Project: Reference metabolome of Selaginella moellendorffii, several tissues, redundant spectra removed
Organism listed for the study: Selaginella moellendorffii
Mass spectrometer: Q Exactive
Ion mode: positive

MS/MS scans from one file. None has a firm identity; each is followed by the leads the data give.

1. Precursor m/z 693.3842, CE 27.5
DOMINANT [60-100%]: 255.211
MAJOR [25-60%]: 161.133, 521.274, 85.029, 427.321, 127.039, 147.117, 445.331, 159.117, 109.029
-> Likely formula C37H56O12 ([M+H]+, ion C37H57O12+). Confidence 0.81.
Peaks:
  m/z 521.274 C28H41O9+ loss of C9H16O3
  m/z 445.331 C28H45O4+
  m/z 427.321 C28H43O3+
  m/z 255.211 C19H27+
  m/z 161.133 C12H17+
  m/z 159.117 C12H15+
  m/z 147.117 C11H15+
  m/z 127.039 C6H7O3+
  m/z 109.029 C6H5O2+
  m/z 85.029 C4H5O2+

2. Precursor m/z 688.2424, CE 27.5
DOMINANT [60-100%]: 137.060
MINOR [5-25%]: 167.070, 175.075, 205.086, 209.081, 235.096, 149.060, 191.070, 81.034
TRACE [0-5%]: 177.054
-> Ranked ion formulas (unconfirmed): C34H42NO12S+ (score 0.55, explains 100%). Assuming C34H42NO12S+: peaks explained: 235.096 C13H15O4+, 209.081 C11H13O4+, 205.086 C12H13O3+, 191.070 C11H11O3+, 177.054 C10H9O3+, 175.075 C11H11O2+, 167.070 C9H11O3+, 149.060 C9H9O2+, 137.060 C8H9O2+, 81.034 C5H5O+.

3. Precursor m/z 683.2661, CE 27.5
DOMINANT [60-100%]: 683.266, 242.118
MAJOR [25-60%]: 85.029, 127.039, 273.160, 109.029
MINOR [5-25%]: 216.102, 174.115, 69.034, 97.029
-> Ranked ion formulas (unconfirmed): C31H43N2O15+ (score 0.56, explains 90%). Assuming C31H43N2O15+: peaks explained: 273.160 C16H21N2O2+, 242.118 C15H16NO2+, 216.102 C13H14NO2+, 127.039 C6H7O3+, 109.029 C6H5O2+, 97.029 C5H5O2+, 85.029 C4H5O2+, 69.034 C4H5O+.

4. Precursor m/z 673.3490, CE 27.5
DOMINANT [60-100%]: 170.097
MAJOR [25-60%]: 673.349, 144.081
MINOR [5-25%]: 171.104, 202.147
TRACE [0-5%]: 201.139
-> By mass alone: 170.097 C12H12N+, 144.081 C10H10N+. Ranked ion formulas (unconfirmed): C39H49N2O8+ (score 0.17, explains 100%).

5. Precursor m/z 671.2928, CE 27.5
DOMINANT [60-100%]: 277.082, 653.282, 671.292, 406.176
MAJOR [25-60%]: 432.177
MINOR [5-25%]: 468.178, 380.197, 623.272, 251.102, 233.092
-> Precursor loses H2O to 653.282. Ranked ion formulas (unconfirmed): C33H43N4O11+ (score 0.39, explains 100%).

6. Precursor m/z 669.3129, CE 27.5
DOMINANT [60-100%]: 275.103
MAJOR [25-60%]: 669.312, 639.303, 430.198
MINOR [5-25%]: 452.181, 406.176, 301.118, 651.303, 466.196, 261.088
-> Precursor loses H2O to 651.303, CH2O to 639.303. Ranked ion formulas (unconfirmed): C34H45N4O10+ (score 0.26, explains 96%).

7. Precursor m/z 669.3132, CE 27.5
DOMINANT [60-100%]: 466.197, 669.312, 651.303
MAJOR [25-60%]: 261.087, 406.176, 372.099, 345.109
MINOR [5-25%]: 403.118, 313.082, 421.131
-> Precursor loses H2O to 651.303. Ranked ion formulas (unconfirmed): C37H44F3N2O6+ (score 0.74, explains 100%); C34H45N4O10+ (score 0.26, explains 93%). Top candidate: [M+H]+ of C37H43F3N2O6. Assuming C37H44F3N2O6+: main product ions: 651.303 C37H42F3N2O5+, 403.118 C24H19O6+, 313.082 C16H13N2O5+, 261.087 C13H13N2O4+.

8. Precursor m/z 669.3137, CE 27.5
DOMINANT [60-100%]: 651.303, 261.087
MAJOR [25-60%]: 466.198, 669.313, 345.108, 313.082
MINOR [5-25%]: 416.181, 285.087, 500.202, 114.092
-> Precursor loses H2O to 651.303. By mass alone: 114.092 C6H12NO+. Ranked ion formulas (unconfirmed): C34H45N4O10+ (score 0.29, explains 89%).

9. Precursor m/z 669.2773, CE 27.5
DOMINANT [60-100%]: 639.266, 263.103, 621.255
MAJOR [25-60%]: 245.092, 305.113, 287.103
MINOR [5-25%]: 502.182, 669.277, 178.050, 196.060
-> Precursor loses CH2O to 639.266. Ranked ion formulas (unconfirmed): C33H41N4O11+ (score 0.28, explains 96%).

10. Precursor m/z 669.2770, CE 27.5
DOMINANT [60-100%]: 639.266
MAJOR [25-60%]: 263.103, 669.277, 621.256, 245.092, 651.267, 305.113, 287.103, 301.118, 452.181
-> Precursor loses H2O to 651.267, CH2O to 639.266.

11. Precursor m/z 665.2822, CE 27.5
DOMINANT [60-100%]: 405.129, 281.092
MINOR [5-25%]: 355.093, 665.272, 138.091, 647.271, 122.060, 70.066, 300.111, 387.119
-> Precursor loses H2O to 647.271. By mass alone: 138.091 C8H12NO+, 122.060 C7H8NO+. Ranked ion formulas (unconfirmed): C34H41N4O10+ (score 0.23, explains 84%).

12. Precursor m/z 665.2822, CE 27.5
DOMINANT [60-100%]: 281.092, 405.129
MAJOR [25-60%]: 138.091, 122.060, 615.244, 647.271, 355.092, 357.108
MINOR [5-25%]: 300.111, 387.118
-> Precursor loses H2O to 647.271. By mass alone: 138.091 C8H12NO+, 122.060 C7H8NO+. Ranked ion formulas (unconfirmed): C34H41N4O10+ (score 0.30, explains 100%).

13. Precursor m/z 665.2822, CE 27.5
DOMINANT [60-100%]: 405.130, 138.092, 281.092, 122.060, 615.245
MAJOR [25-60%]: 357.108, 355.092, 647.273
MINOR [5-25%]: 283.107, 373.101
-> Precursor loses H2O to 647.273. By mass alone: 138.092 C8H12NO+, 122.060 C7H8NO+.

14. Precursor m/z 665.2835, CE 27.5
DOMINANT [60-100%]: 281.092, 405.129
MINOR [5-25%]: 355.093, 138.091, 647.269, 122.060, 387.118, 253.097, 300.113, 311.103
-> Ranked ion formulas (unconfirmed): C37H42N2NaO8+ (score 0.51, explains 89%); C33H46ClN2O10+ (score 0.11, explains 89%). Top candidate: [M+Na]+ of C37H42N2O8. Assuming C37H42N2NaO8+: fragment formulas: 405.129 C19H21N2O8+, 387.118 C17H20N2NaO7+, 355.093 C18H15N2O6+, 311.103 C17H15N2O4+, 281.092 C16H13N2O3+, 253.097 C15H13N2O2+, 138.091 C8H12NO+, 122.060 C7H8NO+.

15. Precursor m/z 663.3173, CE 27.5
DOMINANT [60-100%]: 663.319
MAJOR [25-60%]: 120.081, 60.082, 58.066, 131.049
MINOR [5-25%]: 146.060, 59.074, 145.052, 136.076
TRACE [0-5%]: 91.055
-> By mass alone: 136.076 C8H10NO+, 120.081 C8H10N+, 91.055 C7H7+. Commonly read as 136.076 (tyrosine immonium), 120.081 (phenylalanine immonium), 91.055 (benzyl or tropylium), though other structures fit.

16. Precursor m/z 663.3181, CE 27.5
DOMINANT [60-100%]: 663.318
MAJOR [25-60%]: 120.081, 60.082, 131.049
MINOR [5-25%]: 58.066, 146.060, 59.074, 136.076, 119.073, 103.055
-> By mass alone: 136.076 C8H10NO+, 120.081 C8H10N+, 103.055 C8H7+. Commonly read as 136.076 (tyrosine immonium), 120.081 (phenylalanine immonium), though other structures fit.

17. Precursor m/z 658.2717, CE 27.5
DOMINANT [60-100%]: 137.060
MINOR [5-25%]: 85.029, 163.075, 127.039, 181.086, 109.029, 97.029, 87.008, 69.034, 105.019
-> Tentative composition C30H44NO15+. Confidence 0.60.
Peaks:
  m/z 181.086 C10H13O3+
  m/z 163.075 C10H11O2+
  m/z 137.060 C8H9O2+
  m/z 127.039 C6H7O3+
  m/z 109.029 C6H5O2+
  m/z 105.019 C3H5O4+
  m/z 97.029 C5H5O2+
  m/z 87.008 C3H3O3+
  m/z 85.029 C4H5O2+
  m/z 69.034 C4H5O+

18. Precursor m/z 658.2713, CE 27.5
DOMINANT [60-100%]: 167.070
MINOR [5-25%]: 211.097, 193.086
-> Tentative composition C30H44NO15+. Confidence 0.68.
Peaks:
  m/z 211.097 C11H15O4+
  m/z 193.086 C11H13O3+
  m/z 167.070 C9H11O3+

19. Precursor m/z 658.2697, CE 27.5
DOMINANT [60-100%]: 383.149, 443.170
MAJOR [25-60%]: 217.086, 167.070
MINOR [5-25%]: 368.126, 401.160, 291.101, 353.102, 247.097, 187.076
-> Ranked ion formulas (unconfirmed): C34H44NO10S+ (score 0.10, explains 100%).

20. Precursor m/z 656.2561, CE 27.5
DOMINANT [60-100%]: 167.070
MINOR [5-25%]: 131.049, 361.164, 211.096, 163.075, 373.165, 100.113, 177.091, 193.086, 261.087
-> Tentative composition C30H42NO15+. Confidence 0.60.
Peaks:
  m/z 373.165 C21H25O6+
  m/z 361.164 C20H25O6+
  m/z 211.096 C11H15O4+
  m/z 193.086 C11H13O3+
  m/z 177.091 C11H13O2+
  m/z 167.070 C9H11O3+
  m/z 163.075 C10H11O2+
  m/z 131.049 C9H7O+

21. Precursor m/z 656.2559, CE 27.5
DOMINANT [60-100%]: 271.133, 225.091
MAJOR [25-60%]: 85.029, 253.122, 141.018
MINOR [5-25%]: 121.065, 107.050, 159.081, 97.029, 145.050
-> Tentative composition C30H42NO15+. Confidence 0.63.
Peaks:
  m/z 271.133 C17H19O3+
  m/z 253.122 C17H17O2+
  m/z 225.091 C15H13O2+
  m/z 159.081 C11H11O+
  m/z 145.050 C6H9O4+
  m/z 141.018 C6H5O4+
  m/z 121.065 C8H9O+
  m/z 107.050 C7H7O+
  m/z 97.029 C5H5O2+
  m/z 85.029 C4H5O2+

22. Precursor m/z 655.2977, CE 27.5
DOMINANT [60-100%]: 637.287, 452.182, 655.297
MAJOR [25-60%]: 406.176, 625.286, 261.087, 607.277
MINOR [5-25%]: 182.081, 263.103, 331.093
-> Precursor loses H2O to 637.287.

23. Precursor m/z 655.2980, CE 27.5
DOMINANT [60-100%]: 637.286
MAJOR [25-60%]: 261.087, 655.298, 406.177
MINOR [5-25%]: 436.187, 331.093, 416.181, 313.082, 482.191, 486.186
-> Ranked ion formulas (unconfirmed): C33H43N4O10+ (score 0.36, explains 93%).

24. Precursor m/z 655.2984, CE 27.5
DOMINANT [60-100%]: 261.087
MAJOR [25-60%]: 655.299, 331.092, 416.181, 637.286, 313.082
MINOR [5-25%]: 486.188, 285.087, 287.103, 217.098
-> Ranked ion formulas (unconfirmed): C33H43N4O10+ (score 0.18, explains 97%).

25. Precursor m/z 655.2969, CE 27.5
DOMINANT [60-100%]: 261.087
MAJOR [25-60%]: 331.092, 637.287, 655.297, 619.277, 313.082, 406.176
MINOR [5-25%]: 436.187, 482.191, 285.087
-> Precursor loses H2O to 637.287, 2 H2O to 619.277. Ranked ion formulas (unconfirmed): C33H43N4O10+ (score 0.14, explains 100%).

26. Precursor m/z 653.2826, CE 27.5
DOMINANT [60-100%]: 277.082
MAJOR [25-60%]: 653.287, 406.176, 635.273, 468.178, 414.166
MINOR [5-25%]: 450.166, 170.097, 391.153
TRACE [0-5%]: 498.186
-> Precursor loses H2O to 635.273. Ranked ion formulas (unconfirmed): C36H40F3N2O6+ (score 0.89, explains 89%). Top candidate: [M+H]+ of C36H39F3N2O6. Assuming C36H40F3N2O6+: fragments: 635.273 C36H38F3N2O5+, 468.178 C27H25F3NO3+, 391.153 C22H22F3O3+, 277.082 C13H13N2O5+, 170.097 C12H12N+.

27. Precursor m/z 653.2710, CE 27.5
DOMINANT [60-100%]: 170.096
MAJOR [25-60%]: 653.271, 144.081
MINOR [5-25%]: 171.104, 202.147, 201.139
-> By mass alone: 170.096 C12H12N+, 144.081 C10H10N+. Ranked ion formulas (unconfirmed): C34H41N2O11+ (score 0.26, explains 100%).

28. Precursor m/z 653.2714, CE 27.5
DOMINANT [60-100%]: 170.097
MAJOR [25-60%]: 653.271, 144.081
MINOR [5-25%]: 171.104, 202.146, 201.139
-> By mass alone: 170.097 C12H12N+, 144.081 C10H10N+. Ranked ion formulas (unconfirmed): C34H41N2O11+ (score 0.22, explains 100%).

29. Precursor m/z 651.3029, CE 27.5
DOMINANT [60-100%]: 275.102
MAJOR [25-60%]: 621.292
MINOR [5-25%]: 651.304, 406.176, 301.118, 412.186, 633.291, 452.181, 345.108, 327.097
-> Precursor loses CH2O to 621.292. Ranked ion formulas (unconfirmed): C34H43N4O9+ (score 0.36, explains 100%).

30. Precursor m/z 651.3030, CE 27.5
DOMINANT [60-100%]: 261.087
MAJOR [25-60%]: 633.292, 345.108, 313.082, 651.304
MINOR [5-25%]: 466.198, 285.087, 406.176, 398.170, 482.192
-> Precursor loses H2O to 633.292. Ranked ion formulas (unconfirmed): C34H43N4O9+ (score 0.29, explains 88%).

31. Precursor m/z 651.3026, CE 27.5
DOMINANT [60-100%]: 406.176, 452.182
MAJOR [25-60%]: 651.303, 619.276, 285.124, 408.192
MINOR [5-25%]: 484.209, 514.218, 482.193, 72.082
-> Precursor loses CH4O to 619.276. Ranked ion formulas (unconfirmed): C34H43N4O9+ (score 0.10, explains 90%).

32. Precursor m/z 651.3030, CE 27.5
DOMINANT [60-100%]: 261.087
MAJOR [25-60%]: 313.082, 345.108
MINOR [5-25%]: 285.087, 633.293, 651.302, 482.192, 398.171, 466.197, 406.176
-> Precursor loses H2O to 633.293. Ranked ion formulas (unconfirmed): C34H43N4O9+ (score 0.29, explains 97%).

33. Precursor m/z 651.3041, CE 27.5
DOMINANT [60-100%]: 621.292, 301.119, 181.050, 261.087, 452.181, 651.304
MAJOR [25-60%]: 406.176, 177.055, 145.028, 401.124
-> Not annotated.

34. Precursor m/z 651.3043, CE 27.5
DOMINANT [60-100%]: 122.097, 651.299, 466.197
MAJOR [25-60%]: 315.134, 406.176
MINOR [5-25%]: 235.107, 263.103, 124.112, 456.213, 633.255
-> By mass alone: 124.112 C8H14N+, 122.097 C8H12N+.
